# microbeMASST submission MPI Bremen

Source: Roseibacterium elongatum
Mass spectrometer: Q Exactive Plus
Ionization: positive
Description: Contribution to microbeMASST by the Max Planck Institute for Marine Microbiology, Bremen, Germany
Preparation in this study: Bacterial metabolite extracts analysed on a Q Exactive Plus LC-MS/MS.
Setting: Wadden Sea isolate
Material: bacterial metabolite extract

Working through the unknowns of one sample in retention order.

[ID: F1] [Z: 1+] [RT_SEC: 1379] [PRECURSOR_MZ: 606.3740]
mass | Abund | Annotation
465.356 | 100 | C28H49O5+ (C2H8NO4P lost)
109.101 | 52 | C8H13+
334.240 | 38 | 
311.257 | 23 | C19H35O3+
173.117 | 22 | C9H17O3+
67.055 | 18 | C5H7+
95.086 | 17 | C7H11+
155.106 | 15 | C9H15O2+
81.070 | 14 | C6H9+
237.221 | 13 | C16H29O+
83.086 | 12 | C6H11+
97.101 | 11 | C7H13+
69.070 | 11 | C5H9+
184.073 | 9 | C5H15NO4P+
121.101 | 9 | C9H13+
135.116 | 9 | C10H15+
588.461 | 7 | 
124.006 | 7 | 
123.117 | 7 | 
57.070 | 6 | C4H9+
352.250 | 6 | 
180.138 | 6 | C11H18NO+
137.132 | 5 | C10H17+
219.210 | 5 | C16H27+
352.151 | 5 | C14H27NO7P+
149.132 | 4 | C11H17+
198.149 | 4 | C11H20NO2+
229.143 | 4 | C12H21O4+
END
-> Best ion formula, uncertain: C30H57NO9P+.

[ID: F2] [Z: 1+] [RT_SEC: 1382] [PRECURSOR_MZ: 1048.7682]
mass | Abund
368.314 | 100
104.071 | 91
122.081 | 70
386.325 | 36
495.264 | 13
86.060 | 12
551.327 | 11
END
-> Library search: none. No formula scored well. Low-mass fragments fit 122.081 C4H12NO3+, 104.071 C4H10NO2+, 86.060 C4H8NO+.

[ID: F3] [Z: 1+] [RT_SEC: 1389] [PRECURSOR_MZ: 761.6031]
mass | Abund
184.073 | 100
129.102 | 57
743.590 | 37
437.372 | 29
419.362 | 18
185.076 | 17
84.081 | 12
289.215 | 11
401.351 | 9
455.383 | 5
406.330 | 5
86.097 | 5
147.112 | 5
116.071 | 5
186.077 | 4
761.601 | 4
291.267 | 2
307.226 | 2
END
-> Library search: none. No formula scored well. Low-mass fragments fit 129.102 C6H13N2O+, 86.097 C5H12N+, 84.081 C5H10N+.

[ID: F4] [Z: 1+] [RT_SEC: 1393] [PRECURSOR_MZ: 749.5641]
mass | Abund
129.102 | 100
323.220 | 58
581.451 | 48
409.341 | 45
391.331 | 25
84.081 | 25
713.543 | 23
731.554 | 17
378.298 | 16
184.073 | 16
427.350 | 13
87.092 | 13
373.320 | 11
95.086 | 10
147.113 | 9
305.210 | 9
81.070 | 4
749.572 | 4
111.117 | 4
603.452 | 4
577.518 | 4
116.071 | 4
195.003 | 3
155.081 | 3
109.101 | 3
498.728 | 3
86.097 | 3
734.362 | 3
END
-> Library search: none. Formula candidates: C43H77N2O8+, score 0.84. If right, neutral C43H76N2O8, [M+H]+. If C43H77N2O8+: fragments: 731.554 C43H75N2O7+, 713.543 C43H73N2O6+, 581.451 C33H61N2O6+, 409.341 C24H45N2O3+, 391.331 C24H43N2O2+, 373.320 C24H41N2O+, 323.220 C19H31O4+, 305.210 C19H29O3+, 147.113 C6H15N2O2+, 129.102 C6H13N2O+, 95.086 C7H11+, 87.092 C4H11N2+, 84.081 C5H10N+, 81.070 C6H9+.

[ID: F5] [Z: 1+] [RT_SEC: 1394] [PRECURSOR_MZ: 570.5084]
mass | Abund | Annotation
312.289 | 100 | C19H38NO2+
89.060 | 84 | 
552.497 | 66 | C34H66NO4+ (H2O lost)
133.086 | 62 | 
294.278 | 57 | C19H36NO+
370.357 | 52 | 
369.354 | 40 | 
76.040 | 34 | C2H6NO2+
534.485 | 28 | C34H64NO3+ (2 H2O lost)
123.117 | 26 | 
368.351 | 22 | C23H46NO2+
240.231 | 17 | C15H30NO+
57.070 | 14 | C4H9+
177.112 | 13 | 
83.086 | 12 | C6H11+
124.120 | 12 | 
95.086 | 11 | C7H11+
81.070 | 11 | C6H9+
69.070 | 11 | C5H9+
109.101 | 10 | C8H13+
223.206 | 6 | C15H27O+
311.294 | 6 | C20H39O2+
121.101 | 5 | C9H13+
71.086 | 5 | C5H11+
111.117 | 5 | C8H15+
135.117 | 5 | C10H15+
205.195 | 4 | C15H25+
313.300 | 4 | 
END
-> Ion C34H68NO5+, likely [M+H]+ of C34H67NO5; structure open.

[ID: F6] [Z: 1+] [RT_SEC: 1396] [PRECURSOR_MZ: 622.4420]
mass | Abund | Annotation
481.429 | 100 | 
184.073 | 86 | C5H15NO4P+
109.101 | 40 | C8H13+
95.086 | 31 | C7H11+
81.070 | 28 | C6H9+
97.101 | 25 | C7H13+
57.071 | 25 | C4H9+
83.086 | 24 | C6H11+
71.086 | 21 | C5H11+
123.117 | 21 | 
336.238 | 18 | 
211.205 | 15 | C14H27O+
69.070 | 11 | C5H9+
85.101 | 11 | C6H13+
67.055 | 11 | C5H7+
335.244 | 9 | 
111.117 | 9 | C8H15+
354.251 | 5 | 
171.149 | 5 | 
145.061 | 4 | 
334.238 | 4 | 
137.132 | 4 | 
622.439 | 3 | C32H65NO8P+ (precursor)
271.224 | 3 | 
240.231 | 3 | 
74.097 | 3 | 
86.097 | 3 | 
67.908 | 3 | 
END
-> Composition C32H65NO8P+; not identified further. Likely class: Glycerophospholipids.

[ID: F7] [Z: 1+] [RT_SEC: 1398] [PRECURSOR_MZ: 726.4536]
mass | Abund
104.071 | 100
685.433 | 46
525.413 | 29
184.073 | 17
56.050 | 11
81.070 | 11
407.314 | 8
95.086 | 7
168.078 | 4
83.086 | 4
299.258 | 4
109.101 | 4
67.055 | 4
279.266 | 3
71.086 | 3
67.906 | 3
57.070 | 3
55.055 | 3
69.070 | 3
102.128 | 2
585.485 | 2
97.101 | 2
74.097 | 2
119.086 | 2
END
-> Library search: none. No formula scored well. Low-mass fragments fit 104.071 C4H10NO2+, 95.086 C7H11+, 81.070 C6H9+, 56.050 C3H6N+.

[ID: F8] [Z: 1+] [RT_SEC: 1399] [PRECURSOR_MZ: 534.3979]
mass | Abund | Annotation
81.070 | 100 | C6H9+
465.356 | 97 | 
109.101 | 90 | C8H13+
103.039 | 89 | C4H7O3+
95.086 | 76 | C7H11+
67.055 | 70 | C5H7+
69.070 | 66 | C5H9+
83.086 | 62 | C6H11+
97.101 | 60 | C7H13+
121.101 | 57 | C9H13+
229.143 | 44 | C12H21O4+
135.117 | 41 | C10H15+
123.117 | 37 | 
311.256 | 33 | 
55.055 | 31 | C4H7+
93.070 | 26 | C7H9+
237.221 | 26 | C16H29O+
57.070 | 26 | C4H9+
393.298 | 24 | 
173.117 | 24 | C9H17O3+
111.117 | 21 | C8H15+
107.086 | 20 | C8H11+
57.034 | 19 | C3H5O+
85.065 | 18 | C5H9O+
122.104 | 18 | 
149.132 | 17 | C11H17+
155.106 | 17 | C9H15O2+
157.049 | 17 | C7H9O4+
END
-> Best ion formula, uncertain: C28H56NO8+.

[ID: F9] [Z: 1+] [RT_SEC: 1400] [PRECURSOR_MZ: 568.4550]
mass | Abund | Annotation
368.351 | 100 | C23H46NO2+
76.040 | 76 | C2H6NO2+
123.117 | 39 | 
95.086 | 14 | C7H11+
311.293 | 14 | C20H39O2+
81.070 | 13 | C6H9+
135.116 | 8 | C10H15+
109.101 | 8 | C8H13+
217.194 | 8 | C16H25+
121.101 | 8 | C9H13+
568.455 | 7 | C33H62NO6+ (precursor)
312.252 | 7 | C18H34NO3+
83.086 | 7 | C6H11+
102.091 | 7 | C5H12NO+
235.205 | 6 | C16H27O+
326.268 | 6 | C19H36NO3+
97.101 | 6 | C7H13+
57.070 | 5 | C4H9+
67.055 | 5 | C5H7+
69.070 | 5 | C5H9+
310.236 | 5 | C18H32NO3+
149.132 | 5 | C11H17+
71.086 | 4 | C5H11+
237.221 | 4 | C16H29O+
394.365 | 4 | 
111.117 | 3 | 
137.132 | 3 | 
133.101 | 3 | 
END
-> Best ion formula, uncertain: C33H62NO6+.

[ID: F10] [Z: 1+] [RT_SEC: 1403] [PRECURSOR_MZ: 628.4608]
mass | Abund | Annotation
73.029 | 100 | C3H5O2+
89.060 | 92 | C4H9O2+
133.086 | 63 | C6H13O3+
177.112 | 14 | C8H17O4+
145.060 | 9 | 
487.336 | 9 | 
311.257 | 5 | C19H35O3+
106.050 | 4 | 
95.086 | 4 | C7H11+
109.101 | 4 | 
237.221 | 4 | 
60.045 | 3 | 
465.360 | 3 | 
83.086 | 3 | 
57.071 | 2 | 
453.356 | 2 | 
69.070 | 2 | 
115.087 | 2 | 
209.827 | 2 | 
102.055 | 2 | 
188.856 | 2 | 
155.103 | 2 | 
248.306 | 2 | 
END
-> Best ion formula, uncertain: C31H66NO11+.

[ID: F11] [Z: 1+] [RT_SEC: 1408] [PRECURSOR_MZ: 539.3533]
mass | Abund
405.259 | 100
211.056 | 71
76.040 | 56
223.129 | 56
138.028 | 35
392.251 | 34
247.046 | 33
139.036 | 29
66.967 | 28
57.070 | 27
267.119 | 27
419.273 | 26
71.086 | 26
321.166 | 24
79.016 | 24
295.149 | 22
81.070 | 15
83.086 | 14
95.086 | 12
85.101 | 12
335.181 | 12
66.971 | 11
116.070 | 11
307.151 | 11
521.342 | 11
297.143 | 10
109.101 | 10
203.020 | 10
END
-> Best ion formula, uncertain: C28H52NaO8+. Another ion of the same compound would help confirm this.

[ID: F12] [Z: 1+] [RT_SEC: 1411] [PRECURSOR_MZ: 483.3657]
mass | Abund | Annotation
109.101 | 100 | C8H13+
89.060 | 77 | 
229.143 | 52 | C12H21O4+
311.256 | 49 | 
57.070 | 48 | C4H9+
133.085 | 39 | 
67.055 | 35 | C5H7+
173.117 | 32 | C9H17O3+
277.182 | 27 | 
81.070 | 25 | C6H9+
95.086 | 24 | C7H11+
165.057 | 21 | 
83.085 | 14 | C6H11+
71.086 | 13 | C5H11+
135.116 | 11 | C10H15+
97.102 | 11 | C7H13+
121.031 | 10 | 
217.161 | 10 | 
237.220 | 10 | C16H29O+
121.101 | 10 | C9H13+
67.910 | 9 | 
139.041 | 9 | 
93.070 | 8 | C7H9+
465.360 | 8 | 
55.055 | 8 | C4H7+
155.106 | 8 | C9H15O2+
134.088 | 8 | 
69.070 | 8 | C5H9+
END
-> Ion C28H51O6+, likely [M+H]+ of C28H50O6; structure open.

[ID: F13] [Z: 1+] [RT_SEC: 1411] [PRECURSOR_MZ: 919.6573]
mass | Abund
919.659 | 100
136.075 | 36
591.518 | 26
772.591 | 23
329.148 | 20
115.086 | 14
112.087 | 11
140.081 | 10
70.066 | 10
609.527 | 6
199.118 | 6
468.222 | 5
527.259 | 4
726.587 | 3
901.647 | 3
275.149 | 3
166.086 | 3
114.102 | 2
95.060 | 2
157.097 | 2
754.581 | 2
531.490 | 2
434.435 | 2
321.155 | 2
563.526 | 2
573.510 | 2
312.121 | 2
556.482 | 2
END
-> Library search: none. No formula scored well. Low-mass fragments fit 140.081 C6H10N3O+, 115.086 C5H11N2O+, 114.102 C5H12N3+, 112.087 C5H10N3+, 95.060 C5H7N2+, 70.066 C4H8N+. Often a marker: 70.066 (proline immonium); isomers are possible.

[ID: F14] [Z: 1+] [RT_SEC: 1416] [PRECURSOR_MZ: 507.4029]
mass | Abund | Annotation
95.086 | 100 | C7H11+
81.070 | 78 | C6H9+
57.070 | 77 | C4H9+
109.101 | 76 | C8H13+
69.070 | 68 | C5H9+
83.086 | 66 | C6H11+
71.086 | 65 | C5H11+
67.055 | 57 | C5H7+
97.101 | 47 | C7H13+
121.101 | 44 | C9H13+
85.101 | 44 | C6H13+
135.116 | 39 | C10H15+
123.117 | 39 | 
111.117 | 24 | C8H15+
93.070 | 23 | C7H9+
107.085 | 22 | C8H11+
55.055 | 21 | C4H7+
149.132 | 20 | C11H17+
137.132 | 13 | C10H17+
79.054 | 13 | C6H7+
97.065 | 12 | C6H9O+
211.205 | 11 | C14H27O+
223.205 | 10 | C15H27O+
85.065 | 6 | C5H9O+
159.117 | 6 | C12H15+
111.080 | 6 | C7H11O+
71.049 | 5 | C4H7O+
133.101 | 5 | C10H13+
END
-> Best ion formula, uncertain: C31H55O5+.

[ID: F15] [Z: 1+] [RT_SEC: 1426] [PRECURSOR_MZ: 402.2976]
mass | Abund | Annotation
120.080 | 100 | C8H10N+
166.086 | 90 | C9H12NO2+
353.676 | 15 | 
354.177 | 6 | 
374.190 | 4 | 
149.059 | 3 | 
283.261 | 2 | 
67.910 | 2 | 
END
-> Tentatively the lipid FA 16:1 amide of phenylalanine (C25H39NO3, [M+H]+).
